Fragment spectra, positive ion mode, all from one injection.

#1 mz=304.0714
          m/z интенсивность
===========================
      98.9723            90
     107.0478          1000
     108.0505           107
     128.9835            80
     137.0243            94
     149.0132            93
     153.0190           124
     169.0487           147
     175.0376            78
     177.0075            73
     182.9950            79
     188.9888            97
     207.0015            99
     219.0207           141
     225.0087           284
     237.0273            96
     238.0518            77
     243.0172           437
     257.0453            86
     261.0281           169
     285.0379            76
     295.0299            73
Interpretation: Reads as calcium adduct ion (CaC10H18NO7+). Retention 3.5 min.

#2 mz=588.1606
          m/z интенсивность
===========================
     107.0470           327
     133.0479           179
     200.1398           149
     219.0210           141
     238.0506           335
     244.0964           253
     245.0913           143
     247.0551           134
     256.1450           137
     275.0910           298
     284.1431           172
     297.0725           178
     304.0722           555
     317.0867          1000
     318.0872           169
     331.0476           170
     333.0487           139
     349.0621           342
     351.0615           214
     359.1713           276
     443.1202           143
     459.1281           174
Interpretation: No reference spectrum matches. No confident formula. Retention 3.5 min.

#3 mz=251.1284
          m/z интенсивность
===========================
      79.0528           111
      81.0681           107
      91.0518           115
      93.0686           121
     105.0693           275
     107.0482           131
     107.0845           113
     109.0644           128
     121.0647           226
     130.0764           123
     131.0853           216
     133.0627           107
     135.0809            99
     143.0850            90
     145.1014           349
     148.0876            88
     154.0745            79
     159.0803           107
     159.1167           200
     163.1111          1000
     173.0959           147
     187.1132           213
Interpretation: C14H19O4+; most likely C14H18O4 as [M+H]+. No structure assigned. Retention 3.6 min.
Peaks: 93.0686 C7H9+ (C7H10O4 lost); 105.0693 C8H9+ (C6H10O4 lost); 107.0482 C7H7O+ (C7H12O3 lost); 107.0845 C8H11+ (C6H8O4 lost); 109.0644 C7H9O+ (C7H10O3 lost); 121.0647 C8H9O+ (C6H10O3 lost); 130.0764 C10H10+•; 131.0853 C10H11+ (C4H8O4 lost); 143.0850 C11H11+ (C3H8O4 lost); 145.1014 C11H13+ (C3H6O4 lost); 159.0803 C11H11O+ (C3H8O3 lost); 159.1167 C12H15+ (C2H4O4 lost); 163.1111 C11H15O+ (C3H4O3 lost); 173.0959 C12H13O+ (C2H6O3 lost)

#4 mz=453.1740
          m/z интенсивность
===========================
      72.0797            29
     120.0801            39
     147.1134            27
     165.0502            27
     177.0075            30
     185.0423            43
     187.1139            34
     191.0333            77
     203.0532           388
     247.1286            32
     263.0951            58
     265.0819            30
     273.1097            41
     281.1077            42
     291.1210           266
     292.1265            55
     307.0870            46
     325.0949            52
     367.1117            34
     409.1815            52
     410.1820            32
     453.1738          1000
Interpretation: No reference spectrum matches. No confident formula. Neutral losses: CO2 to 409.1815, C6H12O6 to 273.1097. By mass alone: 120.0801 C8H10N+. Retention 3.6 min.

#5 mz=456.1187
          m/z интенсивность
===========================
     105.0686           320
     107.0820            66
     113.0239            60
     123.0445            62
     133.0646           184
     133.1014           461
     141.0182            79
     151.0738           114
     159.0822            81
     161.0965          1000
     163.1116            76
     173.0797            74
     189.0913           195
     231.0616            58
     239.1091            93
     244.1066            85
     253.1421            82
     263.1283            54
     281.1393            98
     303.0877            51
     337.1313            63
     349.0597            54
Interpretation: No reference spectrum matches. No confident formula. By mass alone: 163.1116 C11H15O+, 141.0182 C6H5O4+. Retention 3.7 min.

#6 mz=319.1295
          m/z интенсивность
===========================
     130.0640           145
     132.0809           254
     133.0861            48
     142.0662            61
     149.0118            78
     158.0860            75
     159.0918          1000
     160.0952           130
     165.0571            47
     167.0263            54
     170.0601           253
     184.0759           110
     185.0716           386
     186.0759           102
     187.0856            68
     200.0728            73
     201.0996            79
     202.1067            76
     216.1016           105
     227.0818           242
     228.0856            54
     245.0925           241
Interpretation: C16H19N2O5+; most likely C16H18N2O5 as [M+H]+. No structure assigned. This ion alone may not settle the call. Retention 4.2 min.
Peaks: 130.0640 C9H8N+ (C7H11NO5 lost); 132.0809 C9H10N+ (C7H9NO5 lost); 159.0918 C10H11N2+ (C6H8O5 lost); 170.0601 C11H8NO+ (C5H11NO4 lost); 184.0759 C12H10NO+ (C4H9NO4 lost); 187.0856 C11H11N2O+ (C5H8O4 lost); 216.1016 C13H14NO2+ (C3H5NO3 lost)

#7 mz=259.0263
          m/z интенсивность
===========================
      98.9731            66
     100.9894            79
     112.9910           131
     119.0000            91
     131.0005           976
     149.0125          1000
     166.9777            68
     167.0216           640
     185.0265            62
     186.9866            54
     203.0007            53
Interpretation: Reads as metal adduct ion. Retention 4.5 min.

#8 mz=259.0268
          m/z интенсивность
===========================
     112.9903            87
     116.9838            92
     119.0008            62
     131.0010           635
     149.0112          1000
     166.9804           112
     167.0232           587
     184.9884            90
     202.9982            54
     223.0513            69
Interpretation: Reads as metal adduct ion. Retention 4.5 min.

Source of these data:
Source given for the study: food metagenome
MS platform: maXis
Study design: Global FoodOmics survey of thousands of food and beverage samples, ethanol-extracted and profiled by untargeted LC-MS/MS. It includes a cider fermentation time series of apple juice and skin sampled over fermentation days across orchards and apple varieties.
Sample metadata: method: C18 reverse phase, positive ESI, maXis Impact HD; extract: methanol; strain: apple variety Newtown Pippen; material: particulate matter from fermenting juice; latitude and longitude as deposited: 33.03 N, 116.58 W; time: day 10 of fermentation
Data set: GFOP - Food - Plate1-26;28
